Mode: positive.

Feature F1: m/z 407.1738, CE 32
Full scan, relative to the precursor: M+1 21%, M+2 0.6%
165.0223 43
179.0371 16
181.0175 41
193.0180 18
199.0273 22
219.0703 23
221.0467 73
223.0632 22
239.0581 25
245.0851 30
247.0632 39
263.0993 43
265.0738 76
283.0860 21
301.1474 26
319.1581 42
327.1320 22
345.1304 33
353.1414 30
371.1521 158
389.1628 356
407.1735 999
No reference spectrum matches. No formula scored well. Neutral losses: H2O to 389.1628, 2 H2O to 371.1521. RT = 574 s

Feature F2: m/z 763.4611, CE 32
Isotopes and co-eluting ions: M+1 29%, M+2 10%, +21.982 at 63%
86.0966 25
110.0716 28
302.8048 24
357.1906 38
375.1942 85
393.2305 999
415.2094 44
Best ion formula, uncertain: C40H68NaO12+. A better scan would help confirm this. RT = 577 s

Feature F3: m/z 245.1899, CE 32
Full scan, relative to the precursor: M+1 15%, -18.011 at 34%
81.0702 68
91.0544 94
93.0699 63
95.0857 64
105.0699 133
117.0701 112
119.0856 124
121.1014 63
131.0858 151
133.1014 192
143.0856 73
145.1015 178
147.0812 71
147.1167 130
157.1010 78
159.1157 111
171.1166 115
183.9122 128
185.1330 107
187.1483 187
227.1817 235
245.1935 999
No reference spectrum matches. No formula scored well. Small ions: 171.1166 C13H15+, 157.1010 C12H13+, 147.1167 C11H15+, 145.1015 C11H13+, 143.0856 C11H11+, 133.1014 C10H13+, 131.0858 C10H11+, 121.1014 C9H13+, 119.0856 C9H11+, 117.0701 C9H9+, 105.0699 C8H9+, 95.0857 C7H11+, 93.0699 C7H9+, 91.0544 C7H7+, 81.0702 C6H9+. Often a marker: 91.0544 (benzyl or tropylium); isomers are possible. RT = 577 s

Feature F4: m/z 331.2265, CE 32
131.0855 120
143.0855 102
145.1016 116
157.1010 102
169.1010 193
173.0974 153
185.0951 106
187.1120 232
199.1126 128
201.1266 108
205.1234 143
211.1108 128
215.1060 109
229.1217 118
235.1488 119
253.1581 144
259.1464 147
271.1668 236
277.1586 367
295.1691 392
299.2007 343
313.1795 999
The ion is C21H31O3+. This ion alone may not settle the call. The spectrum may be mixed. RT = 577 s

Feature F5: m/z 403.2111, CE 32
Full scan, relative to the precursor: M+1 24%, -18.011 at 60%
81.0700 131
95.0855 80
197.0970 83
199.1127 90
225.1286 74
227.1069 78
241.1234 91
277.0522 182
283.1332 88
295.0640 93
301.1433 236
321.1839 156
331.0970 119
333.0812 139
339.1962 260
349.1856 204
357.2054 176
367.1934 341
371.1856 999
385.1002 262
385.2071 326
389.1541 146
The ion is C23H31O6+. A better scan would help confirm this. RT = 577 s

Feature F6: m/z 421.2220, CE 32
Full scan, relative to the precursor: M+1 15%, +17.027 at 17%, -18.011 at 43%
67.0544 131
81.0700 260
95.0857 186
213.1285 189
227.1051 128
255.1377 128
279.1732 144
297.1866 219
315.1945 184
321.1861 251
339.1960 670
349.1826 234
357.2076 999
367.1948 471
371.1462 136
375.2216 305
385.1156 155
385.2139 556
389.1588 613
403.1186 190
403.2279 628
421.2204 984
The ion is C23H33O7+. A better scan would help confirm this. RT = 575 s

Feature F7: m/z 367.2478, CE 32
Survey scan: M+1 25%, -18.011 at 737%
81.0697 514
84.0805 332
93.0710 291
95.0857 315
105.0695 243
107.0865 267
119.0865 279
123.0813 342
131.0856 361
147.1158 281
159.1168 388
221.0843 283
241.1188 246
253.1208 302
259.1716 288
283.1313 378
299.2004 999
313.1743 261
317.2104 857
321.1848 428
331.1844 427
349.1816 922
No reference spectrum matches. No formula scored well. Small ions: 159.1168 C12H15+, 131.0856 C10H11+, 105.0695 C8H9+, 95.0857 C7H11+, 84.0805 C5H10N+, 81.0697 C6H9+. Often a marker: 84.0805 (lysine or pipecolate immonium); isomers are possible. RT = 577 s

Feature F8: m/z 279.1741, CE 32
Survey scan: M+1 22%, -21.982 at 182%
81.0699 32 C6H9+ (C14H14O lost)
105.0702 21 C8H9+ (C12H14O lost)
129.0703 21 C10H9+ (C10H14O lost)
131.0861 22 C10H11+ (C10H12O lost)
149.0240 75
167.0857 45 C13H11+ (C7H12O lost)
169.1015 29 C13H13+ (C7H10O lost)
181.1013 48 C14H13+ (C6H10O lost)
183.1183 29
195.1159 69
197.1336 40 C15H17+ (C5H6O lost)
205.1000 25
209.1347 22
211.1121 27 C15H15O+ (C5H8 lost)
219.1168 34 C17H15+ (C3H8O lost)
221.1288 38
223.1095 63
235.1484 53 C18H19+ (C2H4O lost)
237.1293 34
251.1858 24
261.1635 132 C20H21+ (H2O lost)
279.1744 999 C20H23O+ (precursor)
A weak lead: FA 20:8, C20H24O2, [M+H-H2O]+. RT = 575 s

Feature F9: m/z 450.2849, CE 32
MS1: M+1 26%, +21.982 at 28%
50.0285 25
50.0341 16
81.0699 77 C6H9+
99.0803 20 C6H11O+
107.0721 11
162.1288 34 C11H16N+
194.1187 16 C11H16NO2+
207.1258 29 C12H17NO2+•
208.1332 43 C12H18NO2+
233.1390 16 C11H21O5+
274.1831 15
288.1962 36 C18H26NO2+ (C7H14O4 lost)
303.8074 13
320.1876 13
334.2013 197 C19H28NO4+ (C6H12O2 lost)
334.2854 16
386.2695 16 C24H36NO3+ (CH2O2 + H2O lost)
404.2801 50 C24H38NO4+ (CH2O2 lost)
415.2064 22
419.8569 12
432.2789 56
450.2855 999 C25H40NO6+ (precursor)
Best ion formula, uncertain: C25H40NO6+. RT = 577 s

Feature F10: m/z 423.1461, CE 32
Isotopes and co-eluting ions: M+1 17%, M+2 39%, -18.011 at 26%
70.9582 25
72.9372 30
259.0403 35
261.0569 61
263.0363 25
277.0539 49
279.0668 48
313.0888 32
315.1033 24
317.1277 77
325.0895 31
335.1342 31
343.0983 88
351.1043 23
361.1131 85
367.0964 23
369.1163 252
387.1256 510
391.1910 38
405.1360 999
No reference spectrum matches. Ranked ion formulas (unconfirmed): C19H21F2N4O5+ (83% of fragment height). Neutral losses: H2O to 405.1360, 2 H2O to 387.1256. RT = 574 s

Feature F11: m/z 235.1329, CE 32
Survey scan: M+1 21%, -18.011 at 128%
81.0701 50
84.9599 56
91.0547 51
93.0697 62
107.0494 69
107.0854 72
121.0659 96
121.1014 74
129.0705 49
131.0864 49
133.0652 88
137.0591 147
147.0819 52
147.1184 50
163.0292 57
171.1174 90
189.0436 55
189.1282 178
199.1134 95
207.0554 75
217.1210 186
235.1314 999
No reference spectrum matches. No formula scored well. Neutral losses: CH2O2 to 189.1282, CH2O2 + H2O to 171.1174. Small ions: 171.1174 C13H15+, 129.0705 C10H9+, 121.1014 C9H13+, 107.0854 C8H11+, 107.0494 C7H7O+, 93.0697 C7H9+, 91.0547 C7H7+, 81.0701 C6H9+. Often a marker: 91.0547 (benzyl or tropylium); isomers are possible. RT = 577 s

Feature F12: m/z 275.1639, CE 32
67.0543 210 C5H7+
69.0702 205 C5H9+
81.0697 436 C6H9+ (C11H14O3 lost)
83.0856 249 C6H11+ (C11H12O3 lost)
91.0541 560 C7H7+ (C10H16O3 lost)
93.0699 382 C7H9+ (C10H14O3 lost)
95.0853 324 C7H11+ (C10H12O3 lost)
105.0698 999 C8H9+ (C9H14O3 lost)
117.0702 190 C9H9+ (C8H14O3 lost)
119.0852 883 C9H11+ (C8H12O3 lost)
131.0858 355 C10H11+ (C7H12O3 lost)
133.1015 877 C10H13+ (C7H10O3 lost)
145.1023 502 C11H13+ (C6H10O3 lost)
147.1173 981 C11H15+ (C6H8O3 lost)
157.1021 262 C12H13+ (C5H10O3 lost)
159.1174 920 C12H15+ (C5H8O3 lost)
161.1316 407 C12H17+ (C5H6O3 lost)
173.1330 279 C13H17+ (C4H6O3 lost)
183.1182 202
197.1348 184
239.1801 229
257.2006 397
The ion is C17H23O3+. A better scan would help confirm this. The spectrum may be mixed. RT = 577 s

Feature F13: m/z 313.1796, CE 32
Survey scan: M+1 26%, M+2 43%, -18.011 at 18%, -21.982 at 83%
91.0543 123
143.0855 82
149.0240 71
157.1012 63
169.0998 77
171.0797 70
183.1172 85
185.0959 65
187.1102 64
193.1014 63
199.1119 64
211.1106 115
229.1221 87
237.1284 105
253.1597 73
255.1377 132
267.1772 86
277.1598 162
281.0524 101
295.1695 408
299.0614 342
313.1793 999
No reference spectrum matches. No formula scored well. Neutral losses: H2O to 295.1695, 2 H2O to 277.1598, C2H4O2 to 253.1597. Small ions: 157.1012 C12H13+, 143.0855 C11H11+, 91.0543 C7H7+. Often a marker: 91.0543 (benzyl or tropylium); isomers are possible. RT = 575 s

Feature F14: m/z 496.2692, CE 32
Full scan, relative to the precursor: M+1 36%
107.0487 13 C7H7O+
107.0721 12 C7H9N+•
120.0810 62 C8H10N+
121.0647 23 C8H9O+
123.0433 12 C7H7O2+
147.1038 17 C10H13N+•
171.1182 18
198.1283 26 C14H16N+
204.1377 29 C13H18NO+
205.1460 19 C13H19NO+•
206.1539 46 C13H20NO+
216.1383 93 C14H18NO+
244.1323 27
262.1447 61 C15H20NO3+
284.1285 44 C17H18NO3+
296.1288 20 C18H18NO3+
332.2210 17 C20H30NO3+ (C9H8O3 lost)
369.1937 47 C22H27NO4+•
370.2003 17 C22H28NO4+ (C7H10O2 lost)
450.2651 27 C28H36NO4+ (CH2O2 lost)
478.2591 17 C29H36NO5+ (H2O lost)
496.2690 999 C29H38NO6+ (precursor)
Best ion formula, uncertain: C29H38NO6+. RT = 574 s

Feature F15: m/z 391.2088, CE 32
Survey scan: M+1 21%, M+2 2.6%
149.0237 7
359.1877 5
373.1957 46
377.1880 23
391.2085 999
Best ion formula, uncertain: C20H32NaO6+. RT = 576 s

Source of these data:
Species: Homo sapiens
MS platform: Thermo Q Exactive HF-X Orbitrap
Study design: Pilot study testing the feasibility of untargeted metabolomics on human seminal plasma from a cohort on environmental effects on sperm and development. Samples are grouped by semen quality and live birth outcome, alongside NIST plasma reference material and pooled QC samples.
Material: seminal plasma
Clinical group: normal semen quality
Birth outcome: Not-live birth
Sample metadata: seminal quality: NSQ
Study: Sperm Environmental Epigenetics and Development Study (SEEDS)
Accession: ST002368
